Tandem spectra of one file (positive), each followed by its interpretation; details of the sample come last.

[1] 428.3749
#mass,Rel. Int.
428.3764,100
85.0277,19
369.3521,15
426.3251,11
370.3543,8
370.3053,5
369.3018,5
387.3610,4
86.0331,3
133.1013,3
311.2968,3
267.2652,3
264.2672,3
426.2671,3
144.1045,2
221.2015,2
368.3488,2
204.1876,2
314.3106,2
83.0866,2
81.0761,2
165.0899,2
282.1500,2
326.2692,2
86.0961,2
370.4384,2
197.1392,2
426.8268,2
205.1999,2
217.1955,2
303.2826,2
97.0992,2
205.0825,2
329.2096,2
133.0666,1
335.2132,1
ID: Tentative composition C25H50NO4+. Retention 8.9 min.

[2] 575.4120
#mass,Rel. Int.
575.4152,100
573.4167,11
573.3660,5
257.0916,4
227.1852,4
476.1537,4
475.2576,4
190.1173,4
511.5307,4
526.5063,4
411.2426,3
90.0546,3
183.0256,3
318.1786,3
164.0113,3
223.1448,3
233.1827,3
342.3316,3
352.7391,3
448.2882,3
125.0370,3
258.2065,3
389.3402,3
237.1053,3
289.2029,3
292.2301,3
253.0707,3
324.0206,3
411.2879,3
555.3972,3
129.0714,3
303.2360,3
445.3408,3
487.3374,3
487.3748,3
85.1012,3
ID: By mass alone: 90.0546 C3H8NO2+, 85.1012 C6H13+. No formula scored well. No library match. Retention 9.1 min.

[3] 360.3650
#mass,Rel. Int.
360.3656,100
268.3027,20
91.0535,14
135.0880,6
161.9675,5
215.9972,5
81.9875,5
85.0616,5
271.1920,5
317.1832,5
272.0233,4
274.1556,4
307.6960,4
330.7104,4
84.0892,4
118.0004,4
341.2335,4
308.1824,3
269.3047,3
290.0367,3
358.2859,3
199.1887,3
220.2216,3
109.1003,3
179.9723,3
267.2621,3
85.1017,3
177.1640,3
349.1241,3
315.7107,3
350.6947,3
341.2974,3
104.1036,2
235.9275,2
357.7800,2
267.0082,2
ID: Tentative composition C25H46N+. Retention 9.2 min.

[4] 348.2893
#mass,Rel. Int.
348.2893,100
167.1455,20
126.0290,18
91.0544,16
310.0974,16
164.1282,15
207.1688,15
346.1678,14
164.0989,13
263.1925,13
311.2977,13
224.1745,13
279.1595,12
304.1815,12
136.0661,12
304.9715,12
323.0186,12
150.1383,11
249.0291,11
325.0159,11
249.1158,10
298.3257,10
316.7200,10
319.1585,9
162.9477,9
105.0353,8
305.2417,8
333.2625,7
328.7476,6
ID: The ion is C20H39NNaO2+. Another ion of the same compound would help confirm this. Some main peaks are unassigned, so the spectrum may be mixed. Retention 9.2 min.

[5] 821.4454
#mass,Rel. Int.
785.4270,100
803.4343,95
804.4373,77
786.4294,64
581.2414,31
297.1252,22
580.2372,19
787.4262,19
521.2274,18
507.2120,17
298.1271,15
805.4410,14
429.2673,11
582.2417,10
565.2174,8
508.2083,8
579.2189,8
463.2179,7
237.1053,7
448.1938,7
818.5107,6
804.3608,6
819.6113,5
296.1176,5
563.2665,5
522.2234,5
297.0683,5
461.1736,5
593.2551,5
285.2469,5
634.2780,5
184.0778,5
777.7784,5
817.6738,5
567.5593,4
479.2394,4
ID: Neutral losses: H2O to 803.4343, 2 H2O to 785.4270. No formula scored well. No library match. Retention 9.3 min.

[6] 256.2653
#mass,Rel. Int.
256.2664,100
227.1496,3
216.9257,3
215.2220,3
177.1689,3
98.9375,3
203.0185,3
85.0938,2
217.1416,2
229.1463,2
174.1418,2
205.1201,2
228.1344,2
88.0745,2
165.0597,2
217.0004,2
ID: Tentative composition C16H34NO+. This scan alone may not settle the call. Retention 9.3 min.

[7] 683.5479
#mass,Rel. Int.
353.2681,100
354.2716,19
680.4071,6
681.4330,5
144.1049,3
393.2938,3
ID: The ion is C38H76NaO8+. This scan alone may not settle the call. Retention 9.5 min.

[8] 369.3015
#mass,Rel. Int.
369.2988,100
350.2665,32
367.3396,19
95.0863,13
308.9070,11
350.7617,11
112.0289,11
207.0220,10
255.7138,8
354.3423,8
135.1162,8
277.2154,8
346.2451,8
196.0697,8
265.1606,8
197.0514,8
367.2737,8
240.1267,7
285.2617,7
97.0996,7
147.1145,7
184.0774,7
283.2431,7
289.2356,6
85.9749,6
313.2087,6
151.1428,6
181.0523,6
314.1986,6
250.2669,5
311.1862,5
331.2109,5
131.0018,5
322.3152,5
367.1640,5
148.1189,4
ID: By mass alone: 97.0996 C7H13+, 95.0863 C7H11+. No formula scored well. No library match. Retention 9.7 min.

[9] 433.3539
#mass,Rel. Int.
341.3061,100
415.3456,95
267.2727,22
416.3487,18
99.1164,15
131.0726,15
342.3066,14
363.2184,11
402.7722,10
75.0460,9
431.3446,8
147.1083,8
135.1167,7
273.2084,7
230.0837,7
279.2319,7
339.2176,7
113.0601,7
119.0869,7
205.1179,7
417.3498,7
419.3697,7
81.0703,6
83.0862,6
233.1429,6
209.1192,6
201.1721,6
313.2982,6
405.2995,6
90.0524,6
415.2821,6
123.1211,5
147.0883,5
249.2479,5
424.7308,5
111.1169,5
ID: Likely formula C24H48O6 ([M+H]+, ion C24H49O6+). Class: Glycerolipids. Retention 10.1 min.
Chance of each structure for C24H48O6 [M+H]+: 3-(2,3-Dihydroxypropoxy)-2-hydroxypropyl stearate, CCCCCCCCCCCCCCCCCC(=O)OCC(O)COCC(O)CO, p=0.38; CC(C)CCCCCCCCCCCCCCC(=O)OCC(O)COCC(O)CO, p=0.10; [2-(2,3-dihydroxypropoxy)-3-hydroxypropyl] octadecanoate, CCCCCCCCCCCCCCCCCC(=O)OCC(CO)OCC(O)CO, p=0.06; CCCCCCCCCCCCCCCCCC(=O)OC(CO)COCC(O)CO, p=0.04; other, p=0.42
Annotated peaks: 81.0703 C6H9+; 83.0862 C6H11+; 99.1164 C7H15+; 111.1169 C8H15+; 113.0601 C6H9O2+; 119.0869 C9H11+; 135.1167 C10H15+; 209.1192 C12H17O3+; 273.2084 C15H29O4+; 341.3061 C21H41O3+ loss of C3H8O3; 415.3456 C24H47O5+ loss of H2O

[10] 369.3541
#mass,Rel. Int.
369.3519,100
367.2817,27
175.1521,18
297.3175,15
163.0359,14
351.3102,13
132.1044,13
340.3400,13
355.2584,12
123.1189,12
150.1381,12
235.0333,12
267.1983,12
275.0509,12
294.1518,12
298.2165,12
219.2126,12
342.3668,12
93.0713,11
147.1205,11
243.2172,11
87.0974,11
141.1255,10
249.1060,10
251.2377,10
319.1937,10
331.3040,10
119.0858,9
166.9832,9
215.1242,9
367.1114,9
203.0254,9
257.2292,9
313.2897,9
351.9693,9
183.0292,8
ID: Tentative composition C27H45+. This scan alone may not settle the call. Some main peaks are unassigned, so the spectrum may be mixed. Retention 10.2 min.

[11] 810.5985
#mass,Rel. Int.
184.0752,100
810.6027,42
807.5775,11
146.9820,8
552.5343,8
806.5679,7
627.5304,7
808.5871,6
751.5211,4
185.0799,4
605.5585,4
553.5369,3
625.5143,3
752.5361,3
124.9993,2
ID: Likely formula C46H84NO8P ([M+H]+, ion C46H85NO8P+). Class: Glycerophospholipids. Retention 10.3 min.
Annotated peaks: 552.5343 C35H70NO3+; 751.5211 C43H76O8P+ loss of C3H9N; 810.6027 C46H85NO8P+ (precursor)

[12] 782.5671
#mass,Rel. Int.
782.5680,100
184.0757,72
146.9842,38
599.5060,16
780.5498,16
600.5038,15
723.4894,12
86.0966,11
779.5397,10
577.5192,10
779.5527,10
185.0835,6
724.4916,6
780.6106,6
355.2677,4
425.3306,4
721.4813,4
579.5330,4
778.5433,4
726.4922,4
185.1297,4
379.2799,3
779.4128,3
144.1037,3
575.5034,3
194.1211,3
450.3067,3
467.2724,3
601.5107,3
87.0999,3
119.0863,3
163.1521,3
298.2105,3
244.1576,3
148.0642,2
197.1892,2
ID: Tentative composition C42H82NNaO8P+. Class: Glycerophospholipids. Retention 10.3 min.
Annotated peaks: 86.0966 C5H12N+; 146.9842 C4H4O4P+; 184.0757 C12H10NO+; 723.4894 C39H73NaO8P+ loss of C3H9N; 724.4916 C38H72NNaO8P+ loss of C4H10; 782.5680 C42H82NNaO8P+ (precursor)

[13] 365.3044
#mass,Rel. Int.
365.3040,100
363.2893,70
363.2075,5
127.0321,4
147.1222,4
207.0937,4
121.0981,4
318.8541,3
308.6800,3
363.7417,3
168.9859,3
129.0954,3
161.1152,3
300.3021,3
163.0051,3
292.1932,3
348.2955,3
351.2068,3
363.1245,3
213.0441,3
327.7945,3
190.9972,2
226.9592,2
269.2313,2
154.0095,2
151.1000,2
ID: The ion is C21H42NaO3+. Another ion of the same compound would help confirm this. Retention 10.4 min.

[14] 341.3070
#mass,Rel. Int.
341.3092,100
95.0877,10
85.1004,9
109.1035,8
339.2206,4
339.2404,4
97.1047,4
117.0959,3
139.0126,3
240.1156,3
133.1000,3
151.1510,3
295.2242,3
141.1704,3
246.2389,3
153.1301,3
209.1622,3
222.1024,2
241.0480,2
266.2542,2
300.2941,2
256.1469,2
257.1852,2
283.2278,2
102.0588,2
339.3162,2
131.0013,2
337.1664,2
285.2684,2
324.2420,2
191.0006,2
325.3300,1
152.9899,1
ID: By mass alone: 139.0126 C5H3N2O3+, 85.1004 C6H13+. No formula scored well. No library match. Retention 10.5 min.

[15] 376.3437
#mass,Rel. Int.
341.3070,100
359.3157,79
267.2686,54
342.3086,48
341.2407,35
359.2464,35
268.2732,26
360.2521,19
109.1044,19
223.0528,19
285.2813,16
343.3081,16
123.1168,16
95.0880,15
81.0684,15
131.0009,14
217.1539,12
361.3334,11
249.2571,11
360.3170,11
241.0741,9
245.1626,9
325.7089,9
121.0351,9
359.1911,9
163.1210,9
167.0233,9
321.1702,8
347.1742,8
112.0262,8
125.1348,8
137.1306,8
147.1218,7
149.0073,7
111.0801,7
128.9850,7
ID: Tentative composition C21H46NO4+. This scan alone may not settle the call. Retention 10.6 min.
Annotated peaks: 81.0684 C6H9+; 111.0801 C7H11O+; 123.1168 C9H15+; 249.2571 C18H33+; 267.2686 C18H35O+; 285.2813 C18H37O2+ loss of C3H9NO2; 341.3070 C21H41O3+ loss of H2O + NH3; 359.3157 C21H43O4+ loss of NH3

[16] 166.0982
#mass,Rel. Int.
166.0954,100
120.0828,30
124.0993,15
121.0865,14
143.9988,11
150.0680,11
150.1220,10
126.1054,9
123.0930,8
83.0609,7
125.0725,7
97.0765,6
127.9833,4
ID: Tentative composition C8H12N3O+. This scan alone may not settle the call. Retention 10.8 min.

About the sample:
Species: Mus musculus
Instrument: maXis
Preparation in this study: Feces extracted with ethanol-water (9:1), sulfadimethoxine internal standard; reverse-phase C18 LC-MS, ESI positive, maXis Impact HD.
Health: NASH, HCC, CD8KO
Antibiotics: none
Extract: ethanol-water (9:1)
Treatment: high-fat diet
Method: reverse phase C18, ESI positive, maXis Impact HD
Time: 11 months
Material: feces
Genotype: Cd8a knockout
Strain: C57Bl/6
Project: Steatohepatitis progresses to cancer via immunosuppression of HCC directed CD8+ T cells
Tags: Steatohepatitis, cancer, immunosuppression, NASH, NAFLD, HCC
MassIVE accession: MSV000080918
